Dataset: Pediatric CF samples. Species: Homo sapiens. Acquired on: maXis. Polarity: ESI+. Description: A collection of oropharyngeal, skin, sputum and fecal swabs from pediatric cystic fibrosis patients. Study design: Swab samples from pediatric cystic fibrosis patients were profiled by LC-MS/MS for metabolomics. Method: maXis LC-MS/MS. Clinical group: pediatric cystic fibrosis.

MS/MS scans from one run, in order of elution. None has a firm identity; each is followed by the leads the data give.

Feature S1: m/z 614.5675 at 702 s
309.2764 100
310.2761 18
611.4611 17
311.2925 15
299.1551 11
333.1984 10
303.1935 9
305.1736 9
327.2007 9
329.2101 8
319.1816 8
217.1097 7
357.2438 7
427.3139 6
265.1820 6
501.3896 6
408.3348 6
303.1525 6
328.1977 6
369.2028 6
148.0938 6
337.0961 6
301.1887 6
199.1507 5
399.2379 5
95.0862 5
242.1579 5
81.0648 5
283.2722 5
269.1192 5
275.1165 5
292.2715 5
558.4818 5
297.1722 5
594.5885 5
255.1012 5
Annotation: Ion C37H76NO5+, likely [M+NH4]+ of C37H72O5; structure open. A better scan would help confirm this.
Peaks:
- 311.2925: C20H39O2+
- 309.2764: C20H37O2+
- 95.0862: C7H11+

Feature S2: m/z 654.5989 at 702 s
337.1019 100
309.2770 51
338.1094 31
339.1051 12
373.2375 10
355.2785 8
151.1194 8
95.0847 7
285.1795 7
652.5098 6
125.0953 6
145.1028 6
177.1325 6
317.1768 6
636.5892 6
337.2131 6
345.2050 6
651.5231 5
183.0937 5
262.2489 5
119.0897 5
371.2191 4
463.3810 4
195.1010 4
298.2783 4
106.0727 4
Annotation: Ion formula probably C40H80NO5+. A better scan would help confirm this.

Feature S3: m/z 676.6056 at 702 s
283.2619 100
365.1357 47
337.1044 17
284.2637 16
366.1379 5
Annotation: Likely CCCCCCCCCCCCCCCC(=O)OCCOCCOCCOCCOCCOCCCCCCCCCCCCC or a close isomer (C39H78O7, [M+NH4]+).
Structure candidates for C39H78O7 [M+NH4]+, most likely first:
- CCCCCCCCCCCCCCCC(=O)OCCOCCOCCOCCOCCOCCCCCCCCCCCCC 0.73
- not listed 0.27
Peaks:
- 283.2619: C18H35O2+

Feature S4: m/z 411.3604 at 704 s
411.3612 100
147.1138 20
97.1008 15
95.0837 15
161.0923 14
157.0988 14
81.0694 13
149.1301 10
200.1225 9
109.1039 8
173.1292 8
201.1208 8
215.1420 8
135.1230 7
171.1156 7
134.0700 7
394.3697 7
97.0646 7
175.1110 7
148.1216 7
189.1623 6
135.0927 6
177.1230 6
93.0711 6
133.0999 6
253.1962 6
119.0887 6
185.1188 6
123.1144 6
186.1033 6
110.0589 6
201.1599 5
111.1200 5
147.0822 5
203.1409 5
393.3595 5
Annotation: Ion formula probably C29H47O+.

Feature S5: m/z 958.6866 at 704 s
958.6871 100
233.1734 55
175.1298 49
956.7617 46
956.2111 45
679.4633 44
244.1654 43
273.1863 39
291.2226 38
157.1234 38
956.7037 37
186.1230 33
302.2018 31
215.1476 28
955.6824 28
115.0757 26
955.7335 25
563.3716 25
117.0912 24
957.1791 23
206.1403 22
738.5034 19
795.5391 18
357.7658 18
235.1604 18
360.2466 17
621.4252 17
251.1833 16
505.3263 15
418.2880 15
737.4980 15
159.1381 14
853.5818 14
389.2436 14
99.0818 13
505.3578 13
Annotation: Fragments with one fitting formula: 159.1381 C9H19O2+, 117.0912 C6H13O2+, 115.0757 C6H11O2+. No formula scored well. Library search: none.

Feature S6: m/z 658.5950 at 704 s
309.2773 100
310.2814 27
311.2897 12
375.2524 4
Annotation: Ion formula probably C39H80NO6+.
Structure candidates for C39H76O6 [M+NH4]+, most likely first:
- CCCCCCCCC=CCCCCCCCC(=O)OCCOCCOCCOCCOCCCCCCCCCCCCC (in silico) 0.15
- not listed 0.85
Peaks:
- 309.2773: C20H37O2+

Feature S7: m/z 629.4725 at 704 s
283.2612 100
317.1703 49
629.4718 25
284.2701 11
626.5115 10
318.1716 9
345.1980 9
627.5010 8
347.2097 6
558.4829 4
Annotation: Ion formula probably C39H65O6+. A better scan would help confirm this.
Peaks:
- 629.4718: precursor
- 283.2612: C18H35O2+

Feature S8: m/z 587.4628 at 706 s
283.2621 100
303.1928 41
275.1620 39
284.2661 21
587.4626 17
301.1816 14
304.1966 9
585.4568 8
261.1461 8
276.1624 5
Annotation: Ion formula probably C37H63O5+. A better scan would help confirm this.
Peaks:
- 587.4626: precursor
- 283.2621: C18H35O2+
- 275.1620: C17H23O3+

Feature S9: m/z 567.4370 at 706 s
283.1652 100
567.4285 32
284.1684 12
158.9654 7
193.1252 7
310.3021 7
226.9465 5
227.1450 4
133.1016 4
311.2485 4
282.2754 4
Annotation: Ion formula probably C37H59O4+. A better scan would help confirm this. Some main peaks are unassigned, so the spectrum may be mixed.

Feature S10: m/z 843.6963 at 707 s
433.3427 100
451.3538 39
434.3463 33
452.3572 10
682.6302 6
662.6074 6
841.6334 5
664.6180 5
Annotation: Ion formula probably C58H92NaO2+.
Peaks:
- 433.3427: C29H46NaO+

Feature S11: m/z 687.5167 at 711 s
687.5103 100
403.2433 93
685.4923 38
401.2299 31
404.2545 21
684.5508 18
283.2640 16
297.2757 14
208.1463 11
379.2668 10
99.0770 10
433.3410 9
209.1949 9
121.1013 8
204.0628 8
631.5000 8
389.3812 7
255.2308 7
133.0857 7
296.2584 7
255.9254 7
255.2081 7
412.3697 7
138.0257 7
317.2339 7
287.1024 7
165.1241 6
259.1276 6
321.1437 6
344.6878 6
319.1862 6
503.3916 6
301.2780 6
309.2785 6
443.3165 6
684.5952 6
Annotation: Fragments with one fitting formula: 133.0857 C6H13O3+, 121.1013 C9H13+. No formula scored well. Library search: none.

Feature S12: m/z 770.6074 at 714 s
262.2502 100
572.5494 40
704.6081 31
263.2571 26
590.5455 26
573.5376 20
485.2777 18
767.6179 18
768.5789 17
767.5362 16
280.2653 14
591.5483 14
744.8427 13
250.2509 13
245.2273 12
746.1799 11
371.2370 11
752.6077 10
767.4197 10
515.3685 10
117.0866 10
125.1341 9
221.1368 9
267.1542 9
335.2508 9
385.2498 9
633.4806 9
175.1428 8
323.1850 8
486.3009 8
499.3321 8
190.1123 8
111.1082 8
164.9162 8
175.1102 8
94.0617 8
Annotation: Composition C44H84NO9+; not identified further. A better scan would help confirm this.

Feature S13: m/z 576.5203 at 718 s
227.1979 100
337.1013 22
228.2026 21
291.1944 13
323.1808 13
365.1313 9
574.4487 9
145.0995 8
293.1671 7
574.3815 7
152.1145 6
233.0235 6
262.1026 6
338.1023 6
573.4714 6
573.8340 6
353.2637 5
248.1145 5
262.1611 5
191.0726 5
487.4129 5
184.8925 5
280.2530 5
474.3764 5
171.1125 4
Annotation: Ion formula probably C33H70NO6+. A better scan would help confirm this. Some main peaks are unassigned, so the spectrum may be mixed.

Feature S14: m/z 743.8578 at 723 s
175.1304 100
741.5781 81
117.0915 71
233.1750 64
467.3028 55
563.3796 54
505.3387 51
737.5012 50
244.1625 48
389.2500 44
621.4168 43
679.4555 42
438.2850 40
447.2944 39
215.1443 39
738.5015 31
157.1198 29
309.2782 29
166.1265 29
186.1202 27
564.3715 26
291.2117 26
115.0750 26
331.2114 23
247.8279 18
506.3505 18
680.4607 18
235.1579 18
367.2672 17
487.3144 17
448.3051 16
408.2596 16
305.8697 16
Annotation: Fragments with one fitting formula: 117.0915 C6H13O2+, 115.0750 C6H11O2+. No formula scored well. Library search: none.

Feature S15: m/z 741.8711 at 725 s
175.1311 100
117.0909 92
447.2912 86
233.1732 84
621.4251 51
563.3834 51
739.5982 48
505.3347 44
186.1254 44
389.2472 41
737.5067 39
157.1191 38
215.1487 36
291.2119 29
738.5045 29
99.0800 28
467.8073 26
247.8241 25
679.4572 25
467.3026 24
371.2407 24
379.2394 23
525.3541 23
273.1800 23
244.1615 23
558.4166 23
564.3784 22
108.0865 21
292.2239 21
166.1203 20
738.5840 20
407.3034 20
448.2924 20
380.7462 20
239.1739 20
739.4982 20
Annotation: Fragments with one fitting formula: 117.0909 C6H13O2+. No formula scored well. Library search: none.

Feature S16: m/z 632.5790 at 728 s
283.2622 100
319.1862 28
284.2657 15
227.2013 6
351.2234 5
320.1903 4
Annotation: [M+NH4]+ of C37H74O6; a weak lead is CCCCCCCCCCCCCCCC(=O)OCCOCCOCCOCCOCCCCCCCCCCCCC or something close to it. Class: Fatty Acyls.
Structure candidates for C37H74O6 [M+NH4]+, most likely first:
- CCCCCCCCCCCCCCCC(=O)OCCOCCOCCOCCOCCCCCCCCCCCCC 0.39
- not listed 0.61
Peaks:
- 283.2622: C18H35O2+
